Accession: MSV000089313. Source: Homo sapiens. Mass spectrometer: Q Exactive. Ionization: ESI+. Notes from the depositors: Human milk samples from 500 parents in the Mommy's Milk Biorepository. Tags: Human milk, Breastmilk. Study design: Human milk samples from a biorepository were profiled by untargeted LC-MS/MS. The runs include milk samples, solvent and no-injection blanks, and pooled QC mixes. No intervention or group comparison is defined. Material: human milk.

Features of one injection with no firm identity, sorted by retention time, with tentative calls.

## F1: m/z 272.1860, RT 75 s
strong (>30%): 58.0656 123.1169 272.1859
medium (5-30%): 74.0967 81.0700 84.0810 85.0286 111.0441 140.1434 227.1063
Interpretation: Tentatively CC1(C)CC(OC(=O)CCCC(=O)O)CC(C)(C)N1 or a related isomer (C14H25NO4, [M+H]+). (p = 0.50).
Possible structures for C14H25NO4 [M+H]+ (probability): 44% CC1(C)CC(OC(=O)CCCC(=O)O)CC(C)(C)N1 | 12% COC(=O)CCC(=O)OC1CC(C)(C)NC(C)(C)C1 | 10% CC(CC(=O)OC1CC(C)(C)NC(C)(C)C1)C(=O)O | 34% not listed
Annotated peaks: 272.1859 = C14H26NO4+ (precursor) | 140.1434 = C9H18N+ | 123.1169 = C9H15+ | 111.0441 = C6H7O2+ | 85.0286 = C4H5O2+ | 84.0810 = C5H10N+ | 81.0700 = C6H9+ | 74.0967 = C4H12N+ | 58.0656 = C3H8N+

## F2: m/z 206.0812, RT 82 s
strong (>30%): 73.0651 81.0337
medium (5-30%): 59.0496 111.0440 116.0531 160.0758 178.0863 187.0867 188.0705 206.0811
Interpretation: Ion formula C11H12NO3+; adduct and structure open.

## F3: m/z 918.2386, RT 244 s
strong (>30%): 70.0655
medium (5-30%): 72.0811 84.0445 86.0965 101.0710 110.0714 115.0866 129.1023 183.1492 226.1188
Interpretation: Small ions: 129.1023 C6H13N2O+, 115.0866 C5H11N2O+, 110.0714 C5H8N3+, 101.0710 C4H9N2O+, 86.0965 C5H12N+, 84.0445 C4H6NO+, 72.0811 C4H10N+, 70.0655 C4H8N+. No confident formula. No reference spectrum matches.

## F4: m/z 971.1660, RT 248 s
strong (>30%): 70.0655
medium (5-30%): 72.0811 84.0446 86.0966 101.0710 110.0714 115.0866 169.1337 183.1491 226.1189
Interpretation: Small ions: 169.1337 C9H17N2O+, 115.0866 C5H11N2O+, 110.0714 C5H8N3+, 101.0710 C4H9N2O+, 86.0966 C5H12N+, 84.0446 C4H6NO+, 72.0811 C4H10N+, 70.0655 C4H8N+. No confident formula. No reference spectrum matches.

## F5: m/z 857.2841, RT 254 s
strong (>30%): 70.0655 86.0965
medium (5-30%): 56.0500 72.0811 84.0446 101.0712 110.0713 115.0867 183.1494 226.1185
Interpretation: Small ions: 115.0867 C5H11N2O+, 110.0713 C5H8N3+, 101.0712 C4H9N2O+, 86.0965 C5H12N+, 84.0446 C4H6NO+, 72.0811 C4H10N+, 70.0655 C4H8N+, 56.0500 C3H6N+. No confident formula. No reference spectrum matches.

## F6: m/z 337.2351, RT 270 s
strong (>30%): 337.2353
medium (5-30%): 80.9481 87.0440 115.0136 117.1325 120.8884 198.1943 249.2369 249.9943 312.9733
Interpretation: Best ion formula, uncertain: C18H34NaO4+. This scan alone may not settle the call.

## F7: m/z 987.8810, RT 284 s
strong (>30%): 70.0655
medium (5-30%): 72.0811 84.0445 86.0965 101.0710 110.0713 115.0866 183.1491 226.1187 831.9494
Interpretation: Small ions: 115.0866 C5H11N2O+, 110.0713 C5H8N3+, 101.0710 C4H9N2O+, 86.0965 C5H12N+, 84.0445 C4H6NO+, 72.0811 C4H10N+, 70.0655 C4H8N+. No confident formula. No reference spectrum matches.

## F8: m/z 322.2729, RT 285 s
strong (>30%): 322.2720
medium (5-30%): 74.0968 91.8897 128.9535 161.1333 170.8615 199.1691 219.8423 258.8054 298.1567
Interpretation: Best ion formula, uncertain: C18H37NNaO2+. This ion alone may not settle the call.

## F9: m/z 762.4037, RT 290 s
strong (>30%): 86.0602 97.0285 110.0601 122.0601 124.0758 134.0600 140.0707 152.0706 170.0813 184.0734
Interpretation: Small ions: 170.0813 C8H12NO3+, 152.0706 C8H10NO2+, 140.0707 C7H10NO2+, 124.0758 C7H10NO+, 122.0601 C7H8NO+, 110.0601 C6H8NO+, 97.0285 C5H5O2+, 86.0602 C4H8NO+. No confident formula. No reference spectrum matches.

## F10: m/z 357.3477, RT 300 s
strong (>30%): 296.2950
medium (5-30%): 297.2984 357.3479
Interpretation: Tentatively 3-(hexadecanoylamino)-N,N-dimethylpropan-1-amine oxide, CCCCCCCCCCCCCCCC(=O)NCCC[N+](C)(C)[O-] or a related isomer (C21H44N2O2, [M+H]+). (p = 0.63).
Possible structures for C21H44N2O2 [M+H]+ (probability): 63% 3-(hexadecanoylamino)-N,N-dimethylpropan-1-amine oxide, CCCCCCCCCCCCCCCC(=O)NCCC[N+](C)(C)[O-] | 37% not listed
Annotated peaks: 357.3479 = C21H45N2O2+ (precursor) | 296.2950 = C19H38NO+

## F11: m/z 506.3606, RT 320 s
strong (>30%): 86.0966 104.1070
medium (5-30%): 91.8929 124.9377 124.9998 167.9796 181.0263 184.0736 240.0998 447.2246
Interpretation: Likely the lipid LPC O-18:2 (C26H52NO6P, [M+H]+). (p = 0.75).
Annotated peaks: 240.0998 = C8H19NO5P+ | 184.0736 = C5H15NO4P+ | 181.0263 = C5H10O5P+ | 124.9998 = C2H6O4P+ | 104.1070 = C5H14NO+ | 86.0966 = C5H12N+

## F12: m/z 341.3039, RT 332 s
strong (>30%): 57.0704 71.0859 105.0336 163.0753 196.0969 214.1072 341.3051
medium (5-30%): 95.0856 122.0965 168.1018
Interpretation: Best ion formula, uncertain: C21H41O3+. This scan alone may not settle the call.

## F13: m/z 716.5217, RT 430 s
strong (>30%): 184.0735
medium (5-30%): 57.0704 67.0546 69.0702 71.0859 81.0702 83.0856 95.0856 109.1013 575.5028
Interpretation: Best ion formula, uncertain: C39H75NO8P+. (p = 0.90).
Annotated peaks: 575.5028 = C37H67O4+ | 184.0735 = C5H15NO4P+ | 109.1013 = C8H13+ | 95.0856 = C7H11+ | 83.0856 = C6H11+ | 81.0702 = C6H9+ | 71.0859 = C5H11+ | 69.0702 = C5H9+ | 67.0546 = C5H7+ | 57.0704 = C4H9+

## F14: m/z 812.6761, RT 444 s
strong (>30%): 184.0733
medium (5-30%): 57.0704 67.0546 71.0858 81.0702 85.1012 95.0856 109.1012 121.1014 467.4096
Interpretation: Small ions: 121.1014 C9H13+, 109.1012 C8H13+, 95.0856 C7H11+, 85.1012 C6H13+, 81.0702 C6H9+, 71.0858 C5H11+, 67.0546 C5H7+, 57.0704 C4H9+. No confident formula. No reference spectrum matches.

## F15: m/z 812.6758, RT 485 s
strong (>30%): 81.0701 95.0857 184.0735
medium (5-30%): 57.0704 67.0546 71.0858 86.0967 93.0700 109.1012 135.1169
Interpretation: Small ions: 135.1169 C10H15+, 109.1012 C8H13+, 95.0857 C7H11+, 93.0700 C7H9+, 86.0967 C5H12N+, 81.0701 C6H9+, 71.0858 C5H11+, 67.0546 C5H7+, 57.0704 C4H9+. No confident formula. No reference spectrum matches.

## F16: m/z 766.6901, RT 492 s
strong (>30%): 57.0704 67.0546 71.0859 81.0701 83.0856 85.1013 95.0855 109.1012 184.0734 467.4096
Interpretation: Small ions: 109.1012 C8H13+, 95.0855 C7H11+, 85.1013 C6H13+, 83.0856 C6H11+, 81.0701 C6H9+, 71.0859 C5H11+, 67.0546 C5H7+, 57.0704 C4H9+. No confident formula. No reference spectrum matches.
